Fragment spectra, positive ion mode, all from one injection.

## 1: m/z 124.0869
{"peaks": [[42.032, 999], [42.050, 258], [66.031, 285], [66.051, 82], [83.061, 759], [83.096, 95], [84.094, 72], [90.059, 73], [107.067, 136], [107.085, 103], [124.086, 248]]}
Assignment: Composition C6H10N3+; not identified further. This scan alone may not settle the call. RT = 14 s

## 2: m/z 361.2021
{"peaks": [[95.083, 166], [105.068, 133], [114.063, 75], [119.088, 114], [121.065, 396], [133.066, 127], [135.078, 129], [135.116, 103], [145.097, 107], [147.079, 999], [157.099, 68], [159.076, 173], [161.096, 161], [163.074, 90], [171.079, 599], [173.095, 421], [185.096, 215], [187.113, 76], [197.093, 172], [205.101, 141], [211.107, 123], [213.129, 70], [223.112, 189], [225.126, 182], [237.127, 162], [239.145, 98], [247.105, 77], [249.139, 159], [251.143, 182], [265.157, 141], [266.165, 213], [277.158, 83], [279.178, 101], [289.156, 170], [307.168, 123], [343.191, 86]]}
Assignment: Composition C21H29O5+; not identified further. This scan alone may not settle the call. RT = 35 s

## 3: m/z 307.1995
{"peaks": [[55.016, 53], [55.054, 39], [79.051, 49], [83.085, 118, "C6H11+"], [95.085, 27], [105.071, 35], [107.068, 41], [109.089, 45], [110.099, 22], [119.083, 51], [122.096, 999, "C8H12N+"], [123.102, 27], [126.089, 80], [136.110, 70], [164.107, 141], [168.098, 26], [182.116, 856, "C10H16NO2+"], [182.221, 26], [223.110, 21], [233.127, 25], [234.136, 27], [247.173, 33], [275.146, 21]]}
Assignment: Tentative composition C17H27N2O3+. RT = 37 s

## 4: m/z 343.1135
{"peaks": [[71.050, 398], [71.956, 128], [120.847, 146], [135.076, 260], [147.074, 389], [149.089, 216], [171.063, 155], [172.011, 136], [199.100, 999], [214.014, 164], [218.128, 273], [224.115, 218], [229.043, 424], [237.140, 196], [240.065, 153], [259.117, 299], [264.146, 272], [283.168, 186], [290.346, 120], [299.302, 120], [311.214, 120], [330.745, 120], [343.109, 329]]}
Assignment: Tentative composition C17H20NaO6+. This scan alone may not settle the call. Some main peaks are unassigned, so the spectrum may be mixed. RT = 42 s

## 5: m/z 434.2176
{"peaks": [[42.031, 23], [91.057, 24], [114.063, 111], [114.090, 999, "C6H12NO+"], [115.103, 26], [132.100, 149, "C6H14NO2+"], [195.071, 21], [207.065, 96], [210.193, 25], [285.110, 134, "C17H17O4+"], [285.163, 21], [338.230, 41], [434.216, 120, "C23H32NO7+ precursor"]]}
Assignment: [M+H]+ of C23H31NO7; best candidate, uncertain: mycophenolate mofetil, COc1c(C)c2c(c(O)c1CC=C(C)CCC(=O)OCCN1CCOCC1)C(=O)OC2. This scan alone may not settle the call. RT = 46 s.
Structure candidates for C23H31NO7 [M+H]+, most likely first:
- mycophenolate mofetil, COc1c(C)c2c(c(O)c1CC=C(C)CCC(=O)OCCN1CCOCC1)C(=O)OC2, p=0.53
- COc1c(C)c2c(c(O)c1CC=C(C)CCC(=O)OC(C)N1CCOCC1)C(=O)OC2, p=0.06
- COc1c(C)c2c(c(OCCN3CCOCC3)c1CC=C(C)CCC(=O)O)C(=O)OC2, p=0.06
- COc1c(O)c2c(c(C)c1CC=C(C)CCC(=O)OCCN1CCOCC1)COC2=O, p=0.05
- COc1c(C)c2c(c(O)c1CC=C(C)CCC(=O)OCCN1CCOCC1)C(=O)CO2, p=0.04
- something else, p=0.26

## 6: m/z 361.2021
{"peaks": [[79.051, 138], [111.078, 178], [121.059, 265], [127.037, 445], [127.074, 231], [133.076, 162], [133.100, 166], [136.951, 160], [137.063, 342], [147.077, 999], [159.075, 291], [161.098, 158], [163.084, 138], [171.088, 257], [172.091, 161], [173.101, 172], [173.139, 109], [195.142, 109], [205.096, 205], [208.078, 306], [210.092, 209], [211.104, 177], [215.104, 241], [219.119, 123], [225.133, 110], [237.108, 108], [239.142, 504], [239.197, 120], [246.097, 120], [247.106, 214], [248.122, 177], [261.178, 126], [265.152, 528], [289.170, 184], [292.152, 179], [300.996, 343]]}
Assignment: Tentative composition C21H29O5+. This scan alone may not settle the call. Some main peaks are unassigned, so the spectrum may be mixed. RT = 54 s

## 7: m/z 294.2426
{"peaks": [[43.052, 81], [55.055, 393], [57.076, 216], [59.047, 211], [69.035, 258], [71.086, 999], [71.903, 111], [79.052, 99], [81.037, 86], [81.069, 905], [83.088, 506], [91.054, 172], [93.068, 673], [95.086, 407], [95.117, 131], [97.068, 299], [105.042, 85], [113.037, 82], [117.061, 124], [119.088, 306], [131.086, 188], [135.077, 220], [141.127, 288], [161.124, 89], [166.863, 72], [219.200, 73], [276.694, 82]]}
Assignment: Composition C18H32NO2+; not identified further. RT = 57 s

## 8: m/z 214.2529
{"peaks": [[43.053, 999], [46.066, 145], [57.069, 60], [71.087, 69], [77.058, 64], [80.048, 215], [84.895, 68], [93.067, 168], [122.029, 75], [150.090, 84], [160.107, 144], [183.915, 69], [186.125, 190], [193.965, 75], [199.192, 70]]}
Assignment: Composition C14H32N+; not identified further. RT = 62 s

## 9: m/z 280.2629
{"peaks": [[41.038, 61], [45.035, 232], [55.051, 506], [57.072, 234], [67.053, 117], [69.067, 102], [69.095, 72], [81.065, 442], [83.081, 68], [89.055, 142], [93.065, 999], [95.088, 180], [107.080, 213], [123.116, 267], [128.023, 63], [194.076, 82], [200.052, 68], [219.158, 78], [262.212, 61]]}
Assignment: Composition C18H34NO+; not identified further. Some main peaks are unassigned, so the spectrum may be mixed. RT = 63 s

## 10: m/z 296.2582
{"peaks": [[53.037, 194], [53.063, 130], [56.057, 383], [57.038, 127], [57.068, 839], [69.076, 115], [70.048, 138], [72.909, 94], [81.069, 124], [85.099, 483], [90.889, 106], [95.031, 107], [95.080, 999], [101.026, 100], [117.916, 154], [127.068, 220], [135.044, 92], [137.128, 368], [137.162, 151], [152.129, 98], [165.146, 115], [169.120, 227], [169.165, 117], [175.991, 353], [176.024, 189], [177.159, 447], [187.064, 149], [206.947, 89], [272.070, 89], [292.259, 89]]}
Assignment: Tentative composition C18H34NO2+. Some main peaks are unassigned, so the spectrum may be mixed. RT = 66 s

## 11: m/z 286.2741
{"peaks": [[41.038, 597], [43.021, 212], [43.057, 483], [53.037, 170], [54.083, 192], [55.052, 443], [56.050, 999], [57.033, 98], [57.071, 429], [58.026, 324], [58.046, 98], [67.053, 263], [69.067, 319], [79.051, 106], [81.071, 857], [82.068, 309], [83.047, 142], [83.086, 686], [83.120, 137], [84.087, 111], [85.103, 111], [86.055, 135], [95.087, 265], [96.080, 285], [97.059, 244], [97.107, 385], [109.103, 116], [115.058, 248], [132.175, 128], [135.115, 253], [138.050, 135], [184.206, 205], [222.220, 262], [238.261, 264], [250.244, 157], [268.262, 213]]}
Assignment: Composition C17H36NO2+; not identified further. RT = 75 s

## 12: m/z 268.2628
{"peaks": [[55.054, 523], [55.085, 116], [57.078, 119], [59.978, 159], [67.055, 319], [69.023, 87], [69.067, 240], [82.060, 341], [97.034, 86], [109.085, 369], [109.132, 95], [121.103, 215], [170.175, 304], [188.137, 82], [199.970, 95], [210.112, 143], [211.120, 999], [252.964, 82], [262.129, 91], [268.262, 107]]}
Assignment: Tentative composition C17H34NO+. This ion alone may not settle the call. Some main peaks are unassigned, so the spectrum may be mixed. RT = 77 s

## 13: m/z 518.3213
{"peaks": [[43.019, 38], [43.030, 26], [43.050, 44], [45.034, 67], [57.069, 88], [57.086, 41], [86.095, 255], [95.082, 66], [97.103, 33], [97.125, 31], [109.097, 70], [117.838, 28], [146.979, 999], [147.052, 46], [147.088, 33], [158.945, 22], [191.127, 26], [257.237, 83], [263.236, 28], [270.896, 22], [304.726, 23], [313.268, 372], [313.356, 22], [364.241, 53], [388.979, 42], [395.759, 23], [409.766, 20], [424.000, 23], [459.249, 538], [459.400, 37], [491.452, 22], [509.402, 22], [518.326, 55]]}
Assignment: Composition C24H50NNaO7P+; not identified further. This scan alone may not settle the call. RT = 88 s

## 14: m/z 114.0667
{"peaks": [[44.049, 999, "C2H6N+ (C2H2N2O lost)"], [44.071, 144], [91.894, 55], [114.068, 101]]}
Assignment: Tentative composition C4H8N3O+. RT = 89 s.
Structure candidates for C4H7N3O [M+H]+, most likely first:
- Creatinine, CN1CC(=O)NC1=N, p=0.34
- something else, p=0.66

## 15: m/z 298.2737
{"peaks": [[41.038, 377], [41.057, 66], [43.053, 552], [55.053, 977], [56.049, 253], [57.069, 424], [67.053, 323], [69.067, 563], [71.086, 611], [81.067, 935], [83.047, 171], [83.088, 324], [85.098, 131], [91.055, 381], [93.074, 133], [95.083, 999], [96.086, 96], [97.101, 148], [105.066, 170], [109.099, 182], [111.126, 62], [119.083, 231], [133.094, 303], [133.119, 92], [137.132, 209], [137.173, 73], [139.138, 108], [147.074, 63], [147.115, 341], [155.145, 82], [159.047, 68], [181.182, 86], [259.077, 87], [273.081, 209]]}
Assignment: Composition C18H36NO2+; not identified further. This scan alone may not settle the call. Some main peaks are unassigned, so the spectrum may be mixed. RT = 89 s

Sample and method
Preparation in this study: Urine frozen at -80 C; analysed by Q-TOF LC-MS/MS in positive mode; pooled group samples injected at two volumes.
Method: Q-TOF LC-MS/MS positive mode
Run type: pooled QC
Data set: Metabolomics Workbench ST000329 - GNPS - Minimal change disease and focal segmental sclerosis in urine
